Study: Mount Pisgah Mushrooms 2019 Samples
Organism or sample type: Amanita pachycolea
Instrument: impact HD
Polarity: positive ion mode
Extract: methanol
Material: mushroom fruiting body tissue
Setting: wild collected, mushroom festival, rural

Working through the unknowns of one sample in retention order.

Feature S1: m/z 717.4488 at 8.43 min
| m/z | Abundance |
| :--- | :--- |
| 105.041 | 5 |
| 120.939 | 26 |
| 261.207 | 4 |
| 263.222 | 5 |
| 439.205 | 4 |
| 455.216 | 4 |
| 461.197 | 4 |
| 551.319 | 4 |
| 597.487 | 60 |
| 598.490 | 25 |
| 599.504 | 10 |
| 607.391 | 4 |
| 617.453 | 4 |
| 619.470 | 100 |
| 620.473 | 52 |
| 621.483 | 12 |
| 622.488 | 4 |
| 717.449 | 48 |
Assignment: Likely the lipid PA 36:5 (C39H67O8P, [M+Na]+).
Peak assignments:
- 717.449 C39H67NaO8P+ precursor
- 621.483 C39H66NaO4+
- 619.470 C39H64NaO4+
- 597.487 C37H66NaO4+
- 455.216 C21H37NaO7P+
- 263.222 C14H31O4+
- 261.207 C14H29O4+

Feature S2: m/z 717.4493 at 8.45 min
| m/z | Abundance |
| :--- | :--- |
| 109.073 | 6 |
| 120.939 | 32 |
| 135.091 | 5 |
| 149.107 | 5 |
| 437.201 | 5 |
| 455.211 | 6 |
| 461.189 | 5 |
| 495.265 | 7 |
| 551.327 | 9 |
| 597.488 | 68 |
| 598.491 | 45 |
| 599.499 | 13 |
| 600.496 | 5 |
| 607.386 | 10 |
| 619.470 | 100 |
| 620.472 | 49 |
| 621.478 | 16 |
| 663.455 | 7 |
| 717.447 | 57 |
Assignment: Likely the lipid PA 36:5 (C39H67O8P, [M+Na]+).
Peak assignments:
- 717.447 C39H67NaO8P+ precursor
- 619.470 C39H64NaO4+
- 598.491 C37H67NaO4+•
- 597.488 C37H66NaO4+

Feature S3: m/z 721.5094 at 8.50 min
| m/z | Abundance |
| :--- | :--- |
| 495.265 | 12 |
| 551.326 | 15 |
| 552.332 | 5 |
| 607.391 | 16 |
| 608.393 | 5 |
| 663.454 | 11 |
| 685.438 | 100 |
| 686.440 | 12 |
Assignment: Best ion formula, uncertain: C44H70N2O4P+. Another ion of the same compound would help confirm this. Some main peaks are unassigned, so the spectrum may be mixed.

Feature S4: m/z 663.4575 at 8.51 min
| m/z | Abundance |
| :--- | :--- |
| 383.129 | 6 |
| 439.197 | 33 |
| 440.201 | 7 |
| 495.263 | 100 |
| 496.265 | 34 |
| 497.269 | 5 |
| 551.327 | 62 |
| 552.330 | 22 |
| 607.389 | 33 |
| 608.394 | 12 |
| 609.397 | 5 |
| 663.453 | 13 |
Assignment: Best ion formula, uncertain: C42H64O4P+. Another ion of the same compound would help confirm this.

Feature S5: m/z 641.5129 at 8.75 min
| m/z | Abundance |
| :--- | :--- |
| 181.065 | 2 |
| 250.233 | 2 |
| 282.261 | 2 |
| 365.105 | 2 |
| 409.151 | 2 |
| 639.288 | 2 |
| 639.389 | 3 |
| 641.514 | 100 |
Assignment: Best ion formula, uncertain: C39H70NaO5+. A better scan would help confirm this.

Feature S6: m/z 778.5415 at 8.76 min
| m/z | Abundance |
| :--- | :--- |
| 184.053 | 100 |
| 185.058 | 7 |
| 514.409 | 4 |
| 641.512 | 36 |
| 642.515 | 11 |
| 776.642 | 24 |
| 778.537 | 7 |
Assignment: Tentatively the lipid PC 36:6 (C44H76NO8P, [M+H]+). Another ion of the same compound would help confirm this.

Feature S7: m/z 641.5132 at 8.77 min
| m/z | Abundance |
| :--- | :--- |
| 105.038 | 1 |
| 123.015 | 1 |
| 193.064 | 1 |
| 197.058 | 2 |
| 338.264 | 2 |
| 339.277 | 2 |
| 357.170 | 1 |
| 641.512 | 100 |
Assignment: Best ion formula, uncertain: C39H70NaO5+. A better scan would help confirm this.

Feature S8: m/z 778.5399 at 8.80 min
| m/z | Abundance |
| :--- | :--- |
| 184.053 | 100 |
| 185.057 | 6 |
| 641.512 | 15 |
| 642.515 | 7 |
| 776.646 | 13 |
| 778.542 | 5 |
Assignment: Tentatively the lipid PC 36:6 (C44H76NO8P, [M+H]+). Another ion of the same compound would help confirm this.

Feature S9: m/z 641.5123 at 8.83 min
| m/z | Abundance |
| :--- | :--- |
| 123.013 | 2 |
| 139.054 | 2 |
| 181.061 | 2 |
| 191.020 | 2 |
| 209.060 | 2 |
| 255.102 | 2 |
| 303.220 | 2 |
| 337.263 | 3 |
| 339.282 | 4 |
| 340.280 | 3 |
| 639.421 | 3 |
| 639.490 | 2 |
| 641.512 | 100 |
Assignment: Best ion formula, uncertain: C39H70NaO5+. A better scan would help confirm this.

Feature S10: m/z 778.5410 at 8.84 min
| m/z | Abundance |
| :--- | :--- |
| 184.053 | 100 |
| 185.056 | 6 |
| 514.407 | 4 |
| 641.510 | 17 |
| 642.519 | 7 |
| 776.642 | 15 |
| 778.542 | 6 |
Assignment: Tentatively the lipid PC 36:6 (C44H76NO8P, [M+H]+). Another ion of the same compound would help confirm this.
Peak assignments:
- 778.542 C44H77NO8P+ precursor
- 642.519 C37H73NO5P+

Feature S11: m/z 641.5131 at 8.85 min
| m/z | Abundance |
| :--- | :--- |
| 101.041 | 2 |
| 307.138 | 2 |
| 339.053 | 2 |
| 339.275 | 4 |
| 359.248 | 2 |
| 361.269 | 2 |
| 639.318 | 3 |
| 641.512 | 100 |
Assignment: Best ion formula, uncertain: C39H70NaO5+. A better scan would help confirm this.

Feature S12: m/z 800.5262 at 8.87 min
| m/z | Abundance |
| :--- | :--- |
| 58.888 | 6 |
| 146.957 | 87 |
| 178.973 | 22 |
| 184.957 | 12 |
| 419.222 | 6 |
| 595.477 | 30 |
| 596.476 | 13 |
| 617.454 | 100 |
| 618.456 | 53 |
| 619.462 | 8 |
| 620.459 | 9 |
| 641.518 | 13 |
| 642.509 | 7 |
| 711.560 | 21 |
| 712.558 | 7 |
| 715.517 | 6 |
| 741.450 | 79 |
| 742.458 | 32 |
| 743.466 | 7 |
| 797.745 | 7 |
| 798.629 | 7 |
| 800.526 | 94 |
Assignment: Neutral losses: C3H9N to 741.450.

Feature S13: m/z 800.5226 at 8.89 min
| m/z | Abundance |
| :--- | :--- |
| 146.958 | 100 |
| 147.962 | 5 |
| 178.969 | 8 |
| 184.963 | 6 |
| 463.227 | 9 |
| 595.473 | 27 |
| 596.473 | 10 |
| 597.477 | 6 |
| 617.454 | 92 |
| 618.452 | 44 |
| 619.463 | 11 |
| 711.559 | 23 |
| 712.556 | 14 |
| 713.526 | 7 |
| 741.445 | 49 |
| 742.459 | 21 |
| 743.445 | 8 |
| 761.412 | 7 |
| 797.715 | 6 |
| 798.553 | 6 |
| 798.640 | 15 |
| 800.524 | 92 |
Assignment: Best ion formula, uncertain: C44H76NNaO8P+.
Peak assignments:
- 800.524 C44H76NNaO8P+ precursor
- 741.445 C41H67NaO8P+
- 595.473 C39H63O4+
- 463.227 C25H36O6P+

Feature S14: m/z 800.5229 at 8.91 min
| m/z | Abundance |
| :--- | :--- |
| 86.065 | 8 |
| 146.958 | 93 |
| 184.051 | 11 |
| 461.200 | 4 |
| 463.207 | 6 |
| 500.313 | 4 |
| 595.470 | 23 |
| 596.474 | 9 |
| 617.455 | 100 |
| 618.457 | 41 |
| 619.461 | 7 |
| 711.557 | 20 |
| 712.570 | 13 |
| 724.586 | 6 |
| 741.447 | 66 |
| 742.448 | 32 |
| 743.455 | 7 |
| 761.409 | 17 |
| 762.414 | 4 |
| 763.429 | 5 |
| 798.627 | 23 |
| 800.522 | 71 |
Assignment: Best ion formula, uncertain: C44H76NNaO8P+. Class: Glycerophospholipids.
Peak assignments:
- 800.522 C44H76NNaO8P+ precursor
- 741.447 C41H67NaO8P+

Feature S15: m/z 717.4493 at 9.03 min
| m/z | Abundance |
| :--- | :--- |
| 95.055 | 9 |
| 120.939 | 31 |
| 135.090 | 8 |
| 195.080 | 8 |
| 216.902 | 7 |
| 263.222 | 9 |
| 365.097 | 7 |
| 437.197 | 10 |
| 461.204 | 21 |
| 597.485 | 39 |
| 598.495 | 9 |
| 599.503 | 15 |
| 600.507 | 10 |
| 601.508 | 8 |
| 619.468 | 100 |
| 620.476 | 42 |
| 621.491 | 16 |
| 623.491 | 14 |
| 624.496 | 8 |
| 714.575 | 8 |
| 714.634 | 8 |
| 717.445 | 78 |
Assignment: Likely the lipid PA 36:5 (C39H67O8P, [M+Na]+).
Peak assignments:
- 717.445 C39H67NaO8P+ precursor
- 620.476 C39H65NaO4+•
- 619.468 C39H64NaO4+
- 597.485 C37H66NaO4+
- 461.204 C23H35NaO6P+
- 263.222 C14H31O4+
- 195.080 C14H11O+

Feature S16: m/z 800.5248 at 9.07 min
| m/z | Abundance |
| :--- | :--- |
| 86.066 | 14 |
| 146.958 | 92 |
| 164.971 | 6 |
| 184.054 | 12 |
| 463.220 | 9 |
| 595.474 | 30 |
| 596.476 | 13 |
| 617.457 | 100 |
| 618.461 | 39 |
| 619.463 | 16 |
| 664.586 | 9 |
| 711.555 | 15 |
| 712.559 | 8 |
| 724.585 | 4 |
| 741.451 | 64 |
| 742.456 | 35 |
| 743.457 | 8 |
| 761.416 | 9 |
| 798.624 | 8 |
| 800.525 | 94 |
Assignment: Best ion formula, uncertain: C44H76NNaO8P+.
Peak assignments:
- 800.525 C44H76NNaO8P+ precursor
- 742.456 C41H68NaO8P+•
- 595.474 C39H63O4+
- 164.971 C5H3NaO3P+

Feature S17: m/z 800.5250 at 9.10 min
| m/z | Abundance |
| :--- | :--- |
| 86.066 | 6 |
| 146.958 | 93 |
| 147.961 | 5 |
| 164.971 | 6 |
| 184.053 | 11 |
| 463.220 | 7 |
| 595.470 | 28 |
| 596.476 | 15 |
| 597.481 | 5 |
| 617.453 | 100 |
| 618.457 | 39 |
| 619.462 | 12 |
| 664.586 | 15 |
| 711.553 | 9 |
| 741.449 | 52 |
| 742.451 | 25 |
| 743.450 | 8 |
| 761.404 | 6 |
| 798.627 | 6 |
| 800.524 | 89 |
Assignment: Best ion formula, uncertain: C44H76NNaO8P+.
Peak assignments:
- 800.524 C44H76NNaO8P+ precursor
- 741.449 C41H67NaO8P+
- 596.476 C33H68NNaO4P+
- 164.971 C5H3NaO3P+

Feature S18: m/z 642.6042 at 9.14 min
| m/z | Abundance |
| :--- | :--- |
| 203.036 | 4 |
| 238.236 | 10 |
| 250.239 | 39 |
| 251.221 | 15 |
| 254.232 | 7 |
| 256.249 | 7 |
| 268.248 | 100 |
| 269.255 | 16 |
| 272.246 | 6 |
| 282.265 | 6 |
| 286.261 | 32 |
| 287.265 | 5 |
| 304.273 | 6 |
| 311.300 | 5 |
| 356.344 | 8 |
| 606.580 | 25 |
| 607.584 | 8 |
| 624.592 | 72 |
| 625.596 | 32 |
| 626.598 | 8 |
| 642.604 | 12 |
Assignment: Neutral losses: H2O to 624.592, 2 H2O to 606.580.

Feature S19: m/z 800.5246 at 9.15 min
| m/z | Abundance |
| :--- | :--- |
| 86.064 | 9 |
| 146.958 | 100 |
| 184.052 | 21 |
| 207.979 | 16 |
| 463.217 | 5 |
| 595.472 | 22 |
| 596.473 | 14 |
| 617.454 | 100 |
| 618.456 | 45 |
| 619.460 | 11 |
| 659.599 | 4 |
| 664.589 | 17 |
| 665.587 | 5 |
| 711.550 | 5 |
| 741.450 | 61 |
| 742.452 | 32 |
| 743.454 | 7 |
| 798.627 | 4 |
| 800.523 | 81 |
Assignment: Best ion formula, uncertain: C44H76NNaO8P+. Class: Glycerophospholipids.
Peak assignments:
- 800.523 C44H76NNaO8P+ precursor
- 742.452 C41H68NaO8P+•
- 741.450 C41H67NaO8P+

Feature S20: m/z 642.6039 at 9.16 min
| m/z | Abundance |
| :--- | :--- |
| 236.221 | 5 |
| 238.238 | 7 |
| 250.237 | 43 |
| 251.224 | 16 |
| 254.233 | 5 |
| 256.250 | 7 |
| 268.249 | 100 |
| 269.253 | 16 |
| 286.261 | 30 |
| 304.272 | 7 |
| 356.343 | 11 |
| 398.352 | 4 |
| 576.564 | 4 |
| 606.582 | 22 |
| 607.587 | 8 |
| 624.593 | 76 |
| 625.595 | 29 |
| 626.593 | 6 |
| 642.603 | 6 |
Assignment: Neutral losses: H2O to 624.593, 2 H2O to 606.582.

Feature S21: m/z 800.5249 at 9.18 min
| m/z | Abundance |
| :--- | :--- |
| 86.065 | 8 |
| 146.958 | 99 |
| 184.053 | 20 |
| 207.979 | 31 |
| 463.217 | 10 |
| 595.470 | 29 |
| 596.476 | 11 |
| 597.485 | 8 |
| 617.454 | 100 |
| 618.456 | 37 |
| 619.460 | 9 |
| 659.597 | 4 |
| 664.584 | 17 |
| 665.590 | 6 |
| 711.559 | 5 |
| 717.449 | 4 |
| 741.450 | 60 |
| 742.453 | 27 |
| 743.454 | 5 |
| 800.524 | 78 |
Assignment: Best ion formula, uncertain: C44H76NNaO8P+.
Peak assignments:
- 800.524 C44H76NNaO8P+ precursor
- 741.450 C41H67NaO8P+

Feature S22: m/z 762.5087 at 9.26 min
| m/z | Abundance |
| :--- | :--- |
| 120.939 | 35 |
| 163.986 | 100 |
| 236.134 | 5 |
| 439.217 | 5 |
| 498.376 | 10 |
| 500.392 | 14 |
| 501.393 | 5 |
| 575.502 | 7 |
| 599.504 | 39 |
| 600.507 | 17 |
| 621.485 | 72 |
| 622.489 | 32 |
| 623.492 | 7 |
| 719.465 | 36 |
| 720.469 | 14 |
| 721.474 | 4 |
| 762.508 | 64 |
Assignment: Likely the lipid PE 36:4 (C41H74NO8P, [M+Na]+). Another ion of the same compound would help confirm this.
Peak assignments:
- 762.508 C41H74NNaO8P+ precursor
- 719.465 C39H69NaO8P+
